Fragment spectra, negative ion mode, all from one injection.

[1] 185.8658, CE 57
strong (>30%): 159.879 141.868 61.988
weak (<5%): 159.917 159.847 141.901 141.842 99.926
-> Likely inorganic or metal-containing ion. tR 6.4 min.

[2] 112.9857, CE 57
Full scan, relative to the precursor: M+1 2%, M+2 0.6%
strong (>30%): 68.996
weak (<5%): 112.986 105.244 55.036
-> Tentatively Trifluoroacetic acid, O=C(O)C(F)(F)F (C2HF3O2, [M-H]-). Class: Carboxylic acids and derivatives. This scan alone may not settle the call. tR 6.4 min.
Peaks: 68.996: CF3- loss of CO2; 112.986: C2F3O2- (precursor)
Ranked candidates for C2HF3O2 [M-H]-: Trifluoroacetic acid, O=C(O)C(F)(F)F, p=66%; 2,2-difluoro-2-hydroxyacetyl fluoride, O=C(F)C(O)(F)F, p=4%; something else, p=30%

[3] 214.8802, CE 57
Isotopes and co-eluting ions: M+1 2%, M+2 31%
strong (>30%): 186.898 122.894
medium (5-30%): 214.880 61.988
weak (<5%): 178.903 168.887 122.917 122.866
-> Likely inorganic or metal-containing ion. tR 6.5 min.

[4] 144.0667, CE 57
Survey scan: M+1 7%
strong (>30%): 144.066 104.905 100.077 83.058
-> C6H10NO3-; most likely C6H11NO3 as [M-H]-. No structure assigned. tR 6.4 min.

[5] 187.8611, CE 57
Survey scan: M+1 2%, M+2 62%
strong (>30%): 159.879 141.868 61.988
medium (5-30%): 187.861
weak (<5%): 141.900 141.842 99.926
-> Likely inorganic or metal-containing ion. tR 6.5 min.

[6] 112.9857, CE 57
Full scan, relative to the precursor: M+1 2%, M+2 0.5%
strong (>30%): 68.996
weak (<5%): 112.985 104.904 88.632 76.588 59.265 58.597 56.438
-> Tentatively Trifluoroacetic acid, O=C(O)C(F)(F)F or a related isomer (C2HF3O2, [M-H]-). tR 6.5 min.
Peaks: 68.996: CF3- loss of CO2; 112.985: C2F3O2- (precursor)
Ranked candidates for C2HF3O2 [M-H]-: Trifluoroacetic acid, O=C(O)C(F)(F)F, p=48%; something else, p=52%

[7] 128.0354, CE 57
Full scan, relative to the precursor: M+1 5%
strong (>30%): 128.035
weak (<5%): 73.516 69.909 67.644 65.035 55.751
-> The ion is C5H6NO3-. This scan alone may not settle the call. tR 6.4 min.

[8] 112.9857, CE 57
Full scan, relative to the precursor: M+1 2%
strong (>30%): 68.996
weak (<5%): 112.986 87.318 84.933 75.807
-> Tentatively Trifluoroacetic acid, O=C(O)C(F)(F)F (C2HF3O2, [M-H]-). Class: Carboxylic acids and derivatives. This scan alone may not settle the call. tR 6.5 min.
Peaks: 68.996: CF3- loss of CO2; 112.986: C2F3O2- (precursor)
Ranked candidates for C2HF3O2 [M-H]-: Trifluoroacetic acid, O=C(O)C(F)(F)F, p=66%; 2,2-difluoro-2-hydroxyacetyl fluoride, O=C(F)C(O)(F)F, p=4%; something else, p=30%

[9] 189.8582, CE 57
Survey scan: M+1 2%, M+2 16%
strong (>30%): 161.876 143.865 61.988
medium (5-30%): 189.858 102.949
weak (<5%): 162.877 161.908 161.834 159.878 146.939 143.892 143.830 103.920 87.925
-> Likely inorganic or metal-containing ion. This scan alone may not settle the call. tR 6.5 min.

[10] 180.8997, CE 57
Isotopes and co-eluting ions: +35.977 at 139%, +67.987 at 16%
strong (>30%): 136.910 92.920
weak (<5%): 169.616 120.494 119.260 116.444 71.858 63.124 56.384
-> Likely inorganic or metal-containing ion. This scan alone may not settle the call. tR 6.4 min.

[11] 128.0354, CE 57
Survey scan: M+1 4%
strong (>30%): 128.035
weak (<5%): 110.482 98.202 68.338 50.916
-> The ion is C5H6NO3-. This scan alone may not settle the call. tR 6.5 min.

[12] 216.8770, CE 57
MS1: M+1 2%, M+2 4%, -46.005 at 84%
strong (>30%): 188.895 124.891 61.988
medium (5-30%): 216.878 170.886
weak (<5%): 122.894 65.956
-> Likely inorganic or metal-containing ion. tR 6.5 min.

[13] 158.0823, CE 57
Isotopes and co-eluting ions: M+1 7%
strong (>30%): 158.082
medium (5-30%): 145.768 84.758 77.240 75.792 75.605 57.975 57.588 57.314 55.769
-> The ion is C7H12NO3-. This scan alone may not settle the call. tR 6.4 min.

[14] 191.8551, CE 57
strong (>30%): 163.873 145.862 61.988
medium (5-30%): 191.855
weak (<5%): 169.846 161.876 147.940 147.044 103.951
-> Likely inorganic or metal-containing ion. tR 6.4 min.

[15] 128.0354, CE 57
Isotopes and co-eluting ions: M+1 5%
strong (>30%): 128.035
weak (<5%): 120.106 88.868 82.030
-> The ion is C5H6NO3-. tR 6.3 min.

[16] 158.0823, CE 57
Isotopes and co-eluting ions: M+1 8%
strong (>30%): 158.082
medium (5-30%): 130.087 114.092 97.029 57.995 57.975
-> C7H12NO3-; most likely C7H13NO3 as [M-H]-. No structure assigned. tR 6.4 min.
Peaks: 97.029: C5H5O2- loss of C2H7NO; 114.092: C6H12NO- loss of CO2; 130.087: C6H12NO2- loss of CO; 158.082: C7H12NO3- (precursor)
Ranked candidates for C7H13NO3 [M-H]-: 2-formamido-4-methylpentanoic acid, CC(C)CC(NC=O)C(=O)O, p=14%; 5-formamido-2-methylpentanoic acid, CC(CCCNC=O)C(=O)O, p=7%; 2-ethyl-4-formamidobutanoic acid, CCC(CCNC=O)C(=O)O, p=5%; something else, p=74%

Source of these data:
Source given for the study: Eggerthella lenta
Acquired on: Thermo Q Exactive HF hybrid Orbitrap
Sample metadata: arg group: R; time point: TP3; strain: c; sample: R_c_TP3i_1; material: Bacterial culture supernatant
Title: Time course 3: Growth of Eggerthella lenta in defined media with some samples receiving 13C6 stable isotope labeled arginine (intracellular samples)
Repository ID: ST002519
